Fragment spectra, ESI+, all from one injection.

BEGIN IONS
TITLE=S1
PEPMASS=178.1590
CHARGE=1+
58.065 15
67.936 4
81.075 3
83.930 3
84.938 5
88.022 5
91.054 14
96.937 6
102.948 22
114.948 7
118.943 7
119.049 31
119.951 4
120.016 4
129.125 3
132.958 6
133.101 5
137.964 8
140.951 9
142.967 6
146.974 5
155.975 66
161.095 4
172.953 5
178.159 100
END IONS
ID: Ion formula probably C12H20N+. The call may need more than this one scan. Observed at 3.9 min.

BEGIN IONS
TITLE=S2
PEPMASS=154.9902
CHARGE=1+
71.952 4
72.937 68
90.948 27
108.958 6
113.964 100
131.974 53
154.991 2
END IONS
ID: Likely inorganic or metal-containing ion. Estimated probability 0.80. Observed at 3.9 min.

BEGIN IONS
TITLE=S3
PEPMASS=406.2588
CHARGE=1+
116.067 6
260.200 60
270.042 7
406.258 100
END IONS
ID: Ion formula probably C23H36NO5+. Estimated probability 0.52. Observed at 4.0 min.
Peak assignments: 260.200 C17H26NO+ (C6H10O4 lost) | 406.258 C23H36NO5+ (precursor)

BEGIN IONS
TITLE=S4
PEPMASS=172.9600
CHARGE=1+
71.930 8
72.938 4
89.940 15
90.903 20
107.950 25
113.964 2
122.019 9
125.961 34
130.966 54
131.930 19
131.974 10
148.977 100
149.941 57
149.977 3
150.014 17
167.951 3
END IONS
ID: Likely inorganic or metal-containing ion. Estimated probability 0.80. Observed at 3.5 min.

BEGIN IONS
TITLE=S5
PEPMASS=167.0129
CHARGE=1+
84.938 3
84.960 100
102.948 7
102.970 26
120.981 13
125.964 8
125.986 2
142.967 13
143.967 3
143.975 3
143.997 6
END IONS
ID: Likely inorganic or metal-containing ion. Estimated probability 0.80. Observed at 3.8 min.

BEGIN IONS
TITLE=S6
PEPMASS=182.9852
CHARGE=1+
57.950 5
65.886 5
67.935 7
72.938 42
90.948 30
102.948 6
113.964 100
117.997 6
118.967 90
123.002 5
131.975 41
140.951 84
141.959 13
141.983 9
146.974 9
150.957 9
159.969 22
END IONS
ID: Likely inorganic or metal-containing ion. Estimated probability 0.80. Observed at 3.8 min.

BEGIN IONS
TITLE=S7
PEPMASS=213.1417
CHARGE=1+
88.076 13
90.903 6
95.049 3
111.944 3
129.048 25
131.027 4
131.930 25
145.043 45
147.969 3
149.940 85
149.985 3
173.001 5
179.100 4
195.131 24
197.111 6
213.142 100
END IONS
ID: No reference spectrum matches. No confident formula. Precursor loses H2O to 195.131. Observed at 3.5 min.

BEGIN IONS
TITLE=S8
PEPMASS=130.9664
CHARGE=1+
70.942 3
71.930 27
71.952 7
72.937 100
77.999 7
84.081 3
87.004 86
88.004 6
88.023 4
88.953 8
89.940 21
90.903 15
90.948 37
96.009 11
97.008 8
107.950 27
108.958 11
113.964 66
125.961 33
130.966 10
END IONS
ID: Likely iron adduct ion: FeC2H5NO2+. Estimated probability 0.97. Observed at 3.4 min.

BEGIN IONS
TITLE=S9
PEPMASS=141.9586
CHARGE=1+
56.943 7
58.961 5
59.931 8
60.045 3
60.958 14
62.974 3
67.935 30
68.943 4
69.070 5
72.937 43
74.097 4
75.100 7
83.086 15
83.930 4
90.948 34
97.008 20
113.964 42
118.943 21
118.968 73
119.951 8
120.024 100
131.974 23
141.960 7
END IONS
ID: Likely inorganic or metal-containing ion. Estimated probability 0.80. Observed at 3.6 min.

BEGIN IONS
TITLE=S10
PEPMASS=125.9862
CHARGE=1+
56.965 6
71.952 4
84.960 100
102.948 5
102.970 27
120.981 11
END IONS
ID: Likely calcium adduct ion: CaC3H4NO2+. Estimated probability 0.65. Observed at 3.6 min.

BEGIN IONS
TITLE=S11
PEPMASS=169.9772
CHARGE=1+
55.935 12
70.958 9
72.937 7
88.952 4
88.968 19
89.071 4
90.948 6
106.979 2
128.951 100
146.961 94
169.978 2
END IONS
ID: Likely inorganic or metal-containing ion. Estimated probability 0.80. Observed at 3.9 min.

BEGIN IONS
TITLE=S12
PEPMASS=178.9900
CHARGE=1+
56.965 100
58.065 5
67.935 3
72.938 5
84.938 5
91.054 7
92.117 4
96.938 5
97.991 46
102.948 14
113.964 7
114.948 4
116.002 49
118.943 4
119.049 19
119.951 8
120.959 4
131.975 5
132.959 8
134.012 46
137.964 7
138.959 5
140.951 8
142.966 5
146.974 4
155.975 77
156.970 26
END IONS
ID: Likely inorganic or metal-containing ion. Estimated probability 0.80. Observed at 3.9 min.

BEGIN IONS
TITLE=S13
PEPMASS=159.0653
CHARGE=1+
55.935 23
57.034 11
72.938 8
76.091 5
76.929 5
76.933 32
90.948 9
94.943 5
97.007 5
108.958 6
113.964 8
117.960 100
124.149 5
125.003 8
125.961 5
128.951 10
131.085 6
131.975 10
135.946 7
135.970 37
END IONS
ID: Likely inorganic or metal-containing ion. Estimated probability 0.80. Observed at 3.3 min.

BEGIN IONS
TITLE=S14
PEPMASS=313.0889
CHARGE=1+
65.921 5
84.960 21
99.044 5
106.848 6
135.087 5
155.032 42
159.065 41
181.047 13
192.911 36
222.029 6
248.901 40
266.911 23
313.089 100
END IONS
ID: Ion C12H18NaO8+, likely [M+Na]+ of C12H18O8; structure open. Observed at 3.6 min.

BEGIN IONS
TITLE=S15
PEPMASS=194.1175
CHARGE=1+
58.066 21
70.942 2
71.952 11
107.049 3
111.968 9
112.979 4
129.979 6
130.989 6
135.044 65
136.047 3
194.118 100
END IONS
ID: Ion C11H16NO2+, likely [M]+ of C11H16NO2; structure open. Estimated probability 0.81. Observed at 3.7 min.
Possible structures for C11H16NO2 [M]+ (probability): (4-carboxyphenyl)methyl-trimethylazanium, C[N+](C)(C)Cc1ccc(C(=O)O)cc1 48% | (3-carboxyphenyl)methyl-trimethylazanium, C[N+](C)(C)Cc1cccc(C(=O)O)c1 3% | none of these 49%
Peak assignments: 58.066 C3H8N+ (C8H8O2 lost) | 107.049 C7H7O+ (C4H9NO lost) | 135.044 C8H7O2+ (C3H9N lost) | 194.118 C11H16NO2+ (precursor)

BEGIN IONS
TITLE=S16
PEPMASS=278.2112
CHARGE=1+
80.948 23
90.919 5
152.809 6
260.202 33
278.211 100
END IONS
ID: Ion C17H28NO2+, likely [M+H]+ of C17H27NO2; structure open. Estimated probability 0.73. Observed at 3.8 min.
Possible structures for C17H27NO2 [M+H]+ (probability): CC1CC(O)C23CC4CN(C)CCC4C2C(=O)CC3C1 12% | CC1CC2CC(=O)C3CCCN4CCCCC23C4(O)C1 4% | none of these 84%
Peak assignments: 260.202 C17H26NO+ (H2O lost) | 278.211 C17H28NO2+ (precursor)

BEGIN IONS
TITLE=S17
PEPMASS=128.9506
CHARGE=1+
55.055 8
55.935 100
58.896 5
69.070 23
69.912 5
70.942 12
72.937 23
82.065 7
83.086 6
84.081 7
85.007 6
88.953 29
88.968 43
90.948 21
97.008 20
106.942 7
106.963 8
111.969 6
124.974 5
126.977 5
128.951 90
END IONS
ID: Likely iron adduct ion: FeC2H3NO2+. Estimated probability 0.97. Observed at 3.6 min.

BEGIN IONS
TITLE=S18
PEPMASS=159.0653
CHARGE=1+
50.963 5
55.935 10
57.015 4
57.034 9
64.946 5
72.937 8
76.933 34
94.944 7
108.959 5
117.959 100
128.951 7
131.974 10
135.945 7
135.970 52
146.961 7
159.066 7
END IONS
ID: Ion formula probably C7H11O4+. A better scan would help confirm this. Much of the strong signal is not assigned to this ion. Observed at 3.8 min.

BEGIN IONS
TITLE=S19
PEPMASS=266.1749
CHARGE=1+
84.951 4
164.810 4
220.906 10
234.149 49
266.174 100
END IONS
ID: Ion C15H24NO3+, likely [M+H]+ of C15H23NO3; structure open. Estimated probability 0.78. Observed at 3.4 min.
Peak assignments: 234.149 C14H20NO2+ (CH4O lost) | 266.174 C15H24NO3+ (precursor)

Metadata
Mass spectrometer: Q Exactive
Run type: blank
Method: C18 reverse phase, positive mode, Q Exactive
Project: ONR Primary - Rat - plasma
Keywords: GNPS, ONR, sleep, metabolomics
MassIVE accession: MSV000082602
